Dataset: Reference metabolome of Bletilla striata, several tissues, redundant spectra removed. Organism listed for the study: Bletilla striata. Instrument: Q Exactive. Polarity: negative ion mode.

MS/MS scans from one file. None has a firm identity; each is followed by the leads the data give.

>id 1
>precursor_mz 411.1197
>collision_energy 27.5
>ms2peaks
  58.0298|7 <C2H4NO->
  59.0138|100 <C2H3O2->
  71.0138|19 <C3H3O2->
  73.0294|16 <C3H5O2->
  74.0246|5 <C2H4NO2->
  89.0244|7 <C3H5O3->
  101.0244|18 <C4H5O3->
  113.0244|8 <C5H5O3->
  128.0352|11 <C5H6NO3->
  131.0376|14 <C8H5NO-•>
  132.0459|9 <C8H6NO->
  137.0969|5 <C9H13O->
  157.0771|7 <C10H9N2->
  158.0611|14 <C10H8NO->
  175.0874|13 <C10H11N2O->
  219.0775|7 <C11H11N2O3->
  261.0878|46
  367.1298|20
END
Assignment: C21H19N2O7-; most likely C21H20N2O7 as [M-H]-. No structure assigned. (p = 0.72).
Possible structures for C21H20N2O7 [M-H]- (probability): carbamazepine N-glucuronide, O=C(O)C1OC(NC(=O)N2c3ccccc3C=Cc3ccccc32)C(O)C(O)C1O, p=0.38; other, p=0.62

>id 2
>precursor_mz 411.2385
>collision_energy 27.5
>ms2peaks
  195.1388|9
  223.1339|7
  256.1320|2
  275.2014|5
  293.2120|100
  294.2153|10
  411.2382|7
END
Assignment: C22H35O7-; most likely C22H36O7 as [M-H]-. No structure assigned.

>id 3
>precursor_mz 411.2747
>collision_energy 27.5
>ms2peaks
  59.0138|100 <C2H3O2->
  79.9197|5
  97.0486|4
  128.8610|5
  141.1775|5
  191.8483|5
END
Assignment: Tentative composition C23H39O6-. (p = 0.83)

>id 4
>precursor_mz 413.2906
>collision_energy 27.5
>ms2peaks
  57.4240|5
  59.0138|100 <C2H3O2->
  70.8079|11
  70.8113|8
  157.7388|5
  195.5025|6
  215.1900|5
  223.1731|5
  294.5532|6
END
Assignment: C23H41O6-; most likely C23H42O6 as [M-H]-. No structure assigned. (p = 0.89)

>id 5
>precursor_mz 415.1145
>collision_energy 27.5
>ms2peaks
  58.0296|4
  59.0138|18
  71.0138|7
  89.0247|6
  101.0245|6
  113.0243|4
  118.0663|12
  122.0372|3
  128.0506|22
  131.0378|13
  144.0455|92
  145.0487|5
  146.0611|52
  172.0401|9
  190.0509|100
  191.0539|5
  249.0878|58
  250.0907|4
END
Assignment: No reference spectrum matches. Formula: undetermined. Fragments with one fitting formula: 146.0611 C9H8NO-, 144.0455 C9H6NO-, 128.0506 C9H6N-, 118.0663 C8H8N-, 101.0245 C4H5O3-, 89.0247 C3H5O3-, 71.0138 C3H3O2-, 59.0138 C2H3O2-.

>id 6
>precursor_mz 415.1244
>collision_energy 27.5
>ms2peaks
  57.0345|15 <C3H5O->
  59.0138|19 <C2H3O2->
  71.0137|19 <C3H3O2->
  74.0247|10
  85.0295|100 <C4H5O2->
  87.0087|33 <C3H3O3->
  89.0244|9 <C3H5O3->
  101.0243|9 <C4H5O3->
  109.0296|9 <C6H5O2->
  111.0088|39 <C5H3O3->
  115.0036|13 <C4H3O4->
  115.0877|11
  123.0452|51 <C7H7O2->
  128.0355|9
  129.0193|10 <C5H5O4->
  147.0300|16 <C5H7O5->
  152.0113|8
  415.1223|36 <precursor>
END
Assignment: C18H23O11-; most likely C18H24O11 as [M-H]-. No structure assigned. (p = 0.81)

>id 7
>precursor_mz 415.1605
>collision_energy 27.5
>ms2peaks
  59.0138|41 <C2H3O2->
  71.0138|32 <C3H3O2->
  81.0345|12 <C5H5O->
  89.0245|18 <C3H5O3->
  101.0245|16 <C4H5O3->
  109.0295|11 <C6H5O2->
  113.0244|11 <C5H5O3->
  135.0816|12 <C9H11O->
  146.0374|38 <C9H6O2-•>
  161.0607|11 <C10H9O2->
  164.0479|23 <C9H8O3-•>
  179.0713|65 <C10H11O3->
  191.1078|54 <C12H15O2->
  217.0868|13 <C13H13O3->
  235.0975|21 <C13H15O4->
  397.1503|100
  398.1542|13
  415.1653|28 <precursor>
END
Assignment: C19H27O10-; most likely C19H28O10 as [M-H]-. No structure assigned. (p = 0.95)

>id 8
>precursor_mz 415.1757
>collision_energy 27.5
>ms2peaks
  59.0138|100 <C2H3O2->
  150.8634|4
  161.1336|7 <C12H17->
  165.0553|3
  169.1230|4
  203.9811|3
  205.1232|44 <C13H17O2->
  392.2831|5
  397.0999|12
  400.0958|5
  401.0995|4
END
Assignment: Tentative composition C23H27O7-. (p = 0.68)
